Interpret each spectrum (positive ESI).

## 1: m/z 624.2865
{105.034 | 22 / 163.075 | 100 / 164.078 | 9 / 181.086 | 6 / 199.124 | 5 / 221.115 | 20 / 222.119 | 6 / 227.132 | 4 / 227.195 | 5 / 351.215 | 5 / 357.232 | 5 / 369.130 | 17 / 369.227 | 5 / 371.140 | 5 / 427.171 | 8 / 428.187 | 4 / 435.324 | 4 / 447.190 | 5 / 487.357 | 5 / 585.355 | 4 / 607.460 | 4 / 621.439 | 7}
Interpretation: Tentative composition C27H46NO15+. Estimated probability 0.54. It comes off at 7.0 min.
Peak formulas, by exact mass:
  428.187: C20H30NO9+
  369.227: C20H33O6+
  351.215: C20H31O5+
  221.115: C13H17O3+
  181.086: C10H13O3+
  163.075: C10H11O2+
  105.034: C7H5O+
Chance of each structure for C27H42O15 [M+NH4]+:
  CC(C)CC(=O)OC1OC=C(COC2OC(CO)C(OC3OC(CO)C(O)C(O)C3O)C(O)C2O)C2CC=C(CO)C12 0.14
  other 0.86

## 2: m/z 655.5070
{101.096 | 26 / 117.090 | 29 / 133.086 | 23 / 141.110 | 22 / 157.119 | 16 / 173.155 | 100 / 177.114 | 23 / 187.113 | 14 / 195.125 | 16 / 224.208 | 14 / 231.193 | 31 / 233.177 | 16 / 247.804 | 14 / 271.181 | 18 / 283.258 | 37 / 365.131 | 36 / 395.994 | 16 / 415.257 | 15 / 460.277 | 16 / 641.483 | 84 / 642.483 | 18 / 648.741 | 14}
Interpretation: Tentative composition C36H72NaO8+. A better scan would help confirm this. Some main peaks are unassigned, so the spectrum may be mixed. It comes off at 6.9 min.

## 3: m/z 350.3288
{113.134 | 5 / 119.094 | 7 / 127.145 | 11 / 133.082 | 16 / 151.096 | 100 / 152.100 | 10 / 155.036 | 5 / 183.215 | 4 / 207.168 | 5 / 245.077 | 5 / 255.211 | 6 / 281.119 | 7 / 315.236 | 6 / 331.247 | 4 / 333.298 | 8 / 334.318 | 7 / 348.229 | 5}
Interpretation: Likely formula C19H40O4 ([M+NH4]+, ion C19H44NO4+). A better scan would help confirm this. Estimated probability 0.71. It comes off at 6.9 min.
Peak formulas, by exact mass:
  333.298: C19H41O4+ (loss of NH3)
  151.096: C6H15O4+

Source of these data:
Organism or sample type: Homo sapiens
MS platform: maXis
Sample: material: skin swab
Study: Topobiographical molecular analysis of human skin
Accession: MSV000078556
